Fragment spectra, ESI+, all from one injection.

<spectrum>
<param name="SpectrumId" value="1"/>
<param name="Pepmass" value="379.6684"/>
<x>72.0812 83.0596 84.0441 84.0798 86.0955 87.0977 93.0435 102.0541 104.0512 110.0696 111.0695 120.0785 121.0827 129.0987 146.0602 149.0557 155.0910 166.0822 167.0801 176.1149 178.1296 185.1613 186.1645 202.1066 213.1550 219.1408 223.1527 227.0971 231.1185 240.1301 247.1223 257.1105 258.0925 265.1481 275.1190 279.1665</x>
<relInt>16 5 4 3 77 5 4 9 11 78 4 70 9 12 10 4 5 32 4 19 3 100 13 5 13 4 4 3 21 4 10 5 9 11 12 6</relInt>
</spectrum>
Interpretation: Fragments with one fitting formula: 102.0541 C4H8NO2+, 86.0955 C5H12N+, 72.0812 C4H10N+. Often a marker: 86.0955 (leucine or isoleucine immonium); isomers are possible. Formula: undetermined. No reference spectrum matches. Retention 208 s.

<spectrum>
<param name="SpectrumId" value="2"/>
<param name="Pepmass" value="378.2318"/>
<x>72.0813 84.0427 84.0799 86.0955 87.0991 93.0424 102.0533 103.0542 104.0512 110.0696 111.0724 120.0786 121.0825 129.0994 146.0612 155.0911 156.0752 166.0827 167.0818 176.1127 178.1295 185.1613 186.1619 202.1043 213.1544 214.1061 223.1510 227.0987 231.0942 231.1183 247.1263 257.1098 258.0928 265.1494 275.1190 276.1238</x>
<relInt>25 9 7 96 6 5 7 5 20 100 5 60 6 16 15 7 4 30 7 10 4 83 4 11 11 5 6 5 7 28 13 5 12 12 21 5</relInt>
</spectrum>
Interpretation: Fragments with one fitting formula: 84.0799 C5H10N+, 72.0813 C4H10N+. Formula: undetermined. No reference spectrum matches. Retention 209 s.

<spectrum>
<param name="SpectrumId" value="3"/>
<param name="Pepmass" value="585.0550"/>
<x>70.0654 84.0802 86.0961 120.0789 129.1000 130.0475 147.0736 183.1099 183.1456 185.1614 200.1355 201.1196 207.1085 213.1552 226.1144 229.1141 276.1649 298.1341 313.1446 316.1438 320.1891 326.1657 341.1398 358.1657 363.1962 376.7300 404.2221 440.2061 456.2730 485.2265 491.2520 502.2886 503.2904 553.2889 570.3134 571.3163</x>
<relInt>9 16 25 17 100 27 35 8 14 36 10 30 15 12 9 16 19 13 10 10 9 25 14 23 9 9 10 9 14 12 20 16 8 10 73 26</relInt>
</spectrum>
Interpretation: Fragments with one fitting formula: 86.0961 C5H12N+, 84.0802 C5H10N+, 70.0654 C4H8N+. Often a marker: 86.0961 (leucine or isoleucine immonium), 84.0802 (lysine or pipecolate immonium); isomers are possible. Formula: undetermined. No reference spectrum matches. Retention 209 s.

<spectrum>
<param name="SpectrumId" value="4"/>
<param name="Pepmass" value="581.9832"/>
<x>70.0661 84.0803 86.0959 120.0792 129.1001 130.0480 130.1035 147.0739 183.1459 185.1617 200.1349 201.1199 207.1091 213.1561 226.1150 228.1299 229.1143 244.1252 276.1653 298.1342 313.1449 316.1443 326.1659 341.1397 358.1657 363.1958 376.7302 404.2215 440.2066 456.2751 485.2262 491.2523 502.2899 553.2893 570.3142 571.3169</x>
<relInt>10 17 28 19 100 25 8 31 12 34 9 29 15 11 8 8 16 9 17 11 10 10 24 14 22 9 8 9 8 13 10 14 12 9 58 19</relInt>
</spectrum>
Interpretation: Fragments with one fitting formula: 86.0959 C5H12N+, 84.0803 C5H10N+. Often a marker: 86.0959 (leucine or isoleucine immonium), 84.0803 (lysine or pipecolate immonium); isomers are possible. Formula: undetermined. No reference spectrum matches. Retention 212 s.

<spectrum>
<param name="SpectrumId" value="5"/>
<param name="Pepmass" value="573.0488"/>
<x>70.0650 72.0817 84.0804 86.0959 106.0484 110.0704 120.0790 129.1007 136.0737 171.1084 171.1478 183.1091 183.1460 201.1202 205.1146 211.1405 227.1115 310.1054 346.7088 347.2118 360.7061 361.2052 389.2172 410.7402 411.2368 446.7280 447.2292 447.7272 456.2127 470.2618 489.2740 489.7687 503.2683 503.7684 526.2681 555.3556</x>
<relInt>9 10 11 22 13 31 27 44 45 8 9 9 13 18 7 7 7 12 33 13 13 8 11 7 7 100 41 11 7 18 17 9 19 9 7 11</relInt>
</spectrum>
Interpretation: Fragments with one fitting formula: 110.0704 C5H8N3+, 86.0959 C5H12N+, 84.0804 C5H10N+, 70.0650 C4H8N+. Often a marker: 110.0704 (histidine immonium), 86.0959 (leucine or isoleucine immonium); isomers are possible. Formula: undetermined. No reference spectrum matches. Retention 215 s.

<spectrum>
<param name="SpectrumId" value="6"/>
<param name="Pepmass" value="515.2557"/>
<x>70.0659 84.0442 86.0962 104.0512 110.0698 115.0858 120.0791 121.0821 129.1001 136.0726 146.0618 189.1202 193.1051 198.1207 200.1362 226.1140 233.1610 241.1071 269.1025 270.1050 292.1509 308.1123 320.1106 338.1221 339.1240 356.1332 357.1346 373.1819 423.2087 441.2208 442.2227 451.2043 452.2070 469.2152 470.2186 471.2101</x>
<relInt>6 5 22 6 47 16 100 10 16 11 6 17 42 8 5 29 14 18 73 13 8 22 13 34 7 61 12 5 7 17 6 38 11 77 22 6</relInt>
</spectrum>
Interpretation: Precursor loses C2H6O to 469.2152. Fragments with one fitting formula: 115.0858 C5H11N2O+, 86.0962 C5H12N+, 70.0659 C4H8N+. Often a marker: 86.0962 (leucine or isoleucine immonium); isomers are possible. Formula: undetermined. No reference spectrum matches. Retention 224 s.

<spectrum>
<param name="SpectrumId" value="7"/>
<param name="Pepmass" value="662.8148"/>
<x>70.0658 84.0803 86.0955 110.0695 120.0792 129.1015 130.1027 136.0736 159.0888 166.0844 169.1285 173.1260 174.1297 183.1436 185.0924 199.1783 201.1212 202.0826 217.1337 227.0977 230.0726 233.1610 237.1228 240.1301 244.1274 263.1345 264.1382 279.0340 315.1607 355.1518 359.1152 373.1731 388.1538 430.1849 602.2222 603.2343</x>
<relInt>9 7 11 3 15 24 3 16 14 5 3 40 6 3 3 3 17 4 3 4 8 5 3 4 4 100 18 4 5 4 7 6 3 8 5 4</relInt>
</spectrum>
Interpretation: Fragments with one fitting formula: 86.0955 C5H12N+, 84.0803 C5H10N+, 70.0658 C4H8N+. Formula: undetermined. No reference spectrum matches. Retention 228 s.

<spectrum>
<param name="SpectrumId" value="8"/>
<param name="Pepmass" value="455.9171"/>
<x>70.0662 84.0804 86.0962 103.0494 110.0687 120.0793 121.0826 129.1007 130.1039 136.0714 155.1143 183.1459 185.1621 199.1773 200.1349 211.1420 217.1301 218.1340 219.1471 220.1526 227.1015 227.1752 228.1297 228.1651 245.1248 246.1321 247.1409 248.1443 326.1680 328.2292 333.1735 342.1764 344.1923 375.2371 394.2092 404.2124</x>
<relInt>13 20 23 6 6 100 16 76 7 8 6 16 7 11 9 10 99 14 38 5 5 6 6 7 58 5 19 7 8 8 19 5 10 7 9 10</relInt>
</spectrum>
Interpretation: Fragments with one fitting formula: 103.0494 C3H7N2O2+, 86.0962 C5H12N+, 84.0804 C5H10N+. Often a marker: 86.0962 (leucine or isoleucine immonium), 84.0804 (lysine or pipecolate immonium); isomers are possible. Formula: undetermined. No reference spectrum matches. Retention 230 s.

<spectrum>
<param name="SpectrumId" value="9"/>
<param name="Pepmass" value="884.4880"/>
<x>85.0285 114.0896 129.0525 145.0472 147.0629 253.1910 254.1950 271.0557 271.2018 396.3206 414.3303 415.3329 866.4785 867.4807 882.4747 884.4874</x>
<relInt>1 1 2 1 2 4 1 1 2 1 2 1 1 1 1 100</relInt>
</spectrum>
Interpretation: Precursor loses H2O to 866.4785. Fragments with one fitting formula: 85.0285 C4H5O2+. Formula: undetermined. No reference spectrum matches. Retention 236 s.

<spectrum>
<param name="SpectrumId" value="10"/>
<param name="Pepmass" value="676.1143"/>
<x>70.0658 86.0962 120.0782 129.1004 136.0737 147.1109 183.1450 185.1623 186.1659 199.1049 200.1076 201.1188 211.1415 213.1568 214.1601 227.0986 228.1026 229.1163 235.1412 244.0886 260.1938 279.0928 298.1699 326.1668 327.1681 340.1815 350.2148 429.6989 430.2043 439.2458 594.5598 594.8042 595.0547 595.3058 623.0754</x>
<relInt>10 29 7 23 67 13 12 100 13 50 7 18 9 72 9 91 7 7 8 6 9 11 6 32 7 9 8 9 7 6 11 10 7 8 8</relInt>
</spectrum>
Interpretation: Fragments with one fitting formula: 86.0962 C5H12N+, 70.0658 C4H8N+. Often a marker: 86.0962 (leucine or isoleucine immonium); isomers are possible. Formula: undetermined. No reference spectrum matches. Retention 237 s.

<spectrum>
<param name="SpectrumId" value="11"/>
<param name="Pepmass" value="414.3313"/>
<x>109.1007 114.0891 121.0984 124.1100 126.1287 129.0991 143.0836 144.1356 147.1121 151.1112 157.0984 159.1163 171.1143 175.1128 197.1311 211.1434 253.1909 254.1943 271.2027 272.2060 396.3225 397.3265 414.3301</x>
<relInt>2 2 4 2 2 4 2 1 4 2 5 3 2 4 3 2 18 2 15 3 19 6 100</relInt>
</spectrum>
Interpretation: Fragments with one fitting formula: 159.1163 C12H15+, 147.1121 C6H15N2O2+, 109.1007 C8H13+. Tentative formulas, best first: C22H44N3O4+, score 0.49. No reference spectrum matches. Retention 239 s.

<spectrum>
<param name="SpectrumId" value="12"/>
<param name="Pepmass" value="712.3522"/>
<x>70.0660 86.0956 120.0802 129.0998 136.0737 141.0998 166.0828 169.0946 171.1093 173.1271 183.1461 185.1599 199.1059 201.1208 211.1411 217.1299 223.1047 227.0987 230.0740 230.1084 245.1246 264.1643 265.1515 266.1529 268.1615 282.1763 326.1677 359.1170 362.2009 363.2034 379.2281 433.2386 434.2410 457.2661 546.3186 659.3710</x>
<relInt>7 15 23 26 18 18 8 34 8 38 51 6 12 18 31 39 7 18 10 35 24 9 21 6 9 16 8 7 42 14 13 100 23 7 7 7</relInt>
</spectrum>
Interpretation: Fragments with one fitting formula: 86.0956 C5H12N+, 70.0660 C4H8N+. Formula: undetermined. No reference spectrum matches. Retention 239 s.

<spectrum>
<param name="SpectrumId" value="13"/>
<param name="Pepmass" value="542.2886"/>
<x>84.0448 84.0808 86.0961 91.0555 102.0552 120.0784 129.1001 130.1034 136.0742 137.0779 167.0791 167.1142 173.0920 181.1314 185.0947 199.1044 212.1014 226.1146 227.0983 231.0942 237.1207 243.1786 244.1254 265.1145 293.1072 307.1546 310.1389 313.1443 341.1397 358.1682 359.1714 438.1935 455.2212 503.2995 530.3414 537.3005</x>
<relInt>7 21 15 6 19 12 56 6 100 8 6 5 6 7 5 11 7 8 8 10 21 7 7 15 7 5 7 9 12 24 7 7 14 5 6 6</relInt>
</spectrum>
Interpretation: Fragments with one fitting formula: 173.0920 C7H13N2O3+, 102.0552 C4H8NO2+, 86.0961 C5H12N+, 84.0808 C5H10N+, 84.0448 C4H6NO+. Often a marker: 84.0808 (lysine or pipecolate immonium); isomers are possible. Formula: undetermined. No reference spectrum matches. Retention 247 s.

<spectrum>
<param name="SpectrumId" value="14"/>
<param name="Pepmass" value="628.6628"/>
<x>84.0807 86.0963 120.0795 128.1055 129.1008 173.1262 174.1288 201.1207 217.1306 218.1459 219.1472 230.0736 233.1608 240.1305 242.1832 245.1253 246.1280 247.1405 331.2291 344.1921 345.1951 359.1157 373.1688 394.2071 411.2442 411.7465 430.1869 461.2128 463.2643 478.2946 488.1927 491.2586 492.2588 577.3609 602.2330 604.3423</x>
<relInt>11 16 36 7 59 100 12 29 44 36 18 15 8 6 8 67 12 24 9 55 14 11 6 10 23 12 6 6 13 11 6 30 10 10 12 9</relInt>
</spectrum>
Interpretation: Fragments with one fitting formula: 86.0963 C5H12N+, 84.0807 C5H10N+. Often a marker: 86.0963 (leucine or isoleucine immonium); isomers are possible. Formula: undetermined. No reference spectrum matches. Retention 251 s.

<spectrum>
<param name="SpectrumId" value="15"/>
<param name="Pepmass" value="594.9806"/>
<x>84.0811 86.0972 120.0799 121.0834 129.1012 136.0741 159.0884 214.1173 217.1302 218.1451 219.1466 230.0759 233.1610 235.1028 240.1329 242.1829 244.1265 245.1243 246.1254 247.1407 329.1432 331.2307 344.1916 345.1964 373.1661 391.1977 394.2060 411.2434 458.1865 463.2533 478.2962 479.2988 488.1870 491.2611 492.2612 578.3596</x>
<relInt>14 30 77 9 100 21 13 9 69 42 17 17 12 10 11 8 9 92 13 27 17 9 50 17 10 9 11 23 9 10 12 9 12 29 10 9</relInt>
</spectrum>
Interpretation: Fragments with one fitting formula: 86.0972 C5H12N+, 84.0811 C5H10N+. Often a marker: 86.0972 (leucine or isoleucine immonium); isomers are possible. Formula: undetermined. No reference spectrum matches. Retention 253 s.

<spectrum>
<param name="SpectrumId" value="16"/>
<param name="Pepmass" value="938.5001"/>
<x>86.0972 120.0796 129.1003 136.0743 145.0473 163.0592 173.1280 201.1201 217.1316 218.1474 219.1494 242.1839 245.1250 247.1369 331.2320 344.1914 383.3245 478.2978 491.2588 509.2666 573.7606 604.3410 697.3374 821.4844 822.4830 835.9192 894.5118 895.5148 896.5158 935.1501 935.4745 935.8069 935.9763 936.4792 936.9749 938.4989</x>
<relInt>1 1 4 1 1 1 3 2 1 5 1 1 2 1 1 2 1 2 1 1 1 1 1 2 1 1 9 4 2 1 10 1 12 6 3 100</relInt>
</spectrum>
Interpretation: Precursor loses CO2 to 894.5118. Fragments with one fitting formula: 86.0972 C5H12N+. Formula: undetermined. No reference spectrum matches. Retention 255 s.

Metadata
Species: Solanum tuberosum
Mass spectrometer: maXis
Preparation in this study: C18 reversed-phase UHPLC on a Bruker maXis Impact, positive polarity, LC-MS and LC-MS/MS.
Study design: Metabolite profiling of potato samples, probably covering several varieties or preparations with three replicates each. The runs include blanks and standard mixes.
Sample: method: C18 RP-UHPLC, positive mode, maXis Impact
Project: Food potato 2018
Keywords: Food, potato
